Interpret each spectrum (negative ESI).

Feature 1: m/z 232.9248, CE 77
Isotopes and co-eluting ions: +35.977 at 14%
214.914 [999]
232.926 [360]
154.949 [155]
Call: Reads as inorganic or metal-containing ion. Estimated probability 0.80. It comes off at 18.3 min.

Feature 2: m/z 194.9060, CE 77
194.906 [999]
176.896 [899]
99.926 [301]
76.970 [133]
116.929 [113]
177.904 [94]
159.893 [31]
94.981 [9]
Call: Reads as inorganic or metal-containing ion. Estimated probability 0.80. It comes off at 18.3 min.

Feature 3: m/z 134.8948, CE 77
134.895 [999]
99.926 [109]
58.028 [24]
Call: Reads as inorganic or metal-containing ion. A better scan would help confirm this. Estimated probability 0.78. It comes off at 18.3 min.

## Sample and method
Organism: Escherichia coli
Mass spectrometer: Thermo Orbitrap Exploris 240
Strain: clinical isolate
Time: 2 h
Material: bacterial cell pellet
Dose: 4x MIC
Title: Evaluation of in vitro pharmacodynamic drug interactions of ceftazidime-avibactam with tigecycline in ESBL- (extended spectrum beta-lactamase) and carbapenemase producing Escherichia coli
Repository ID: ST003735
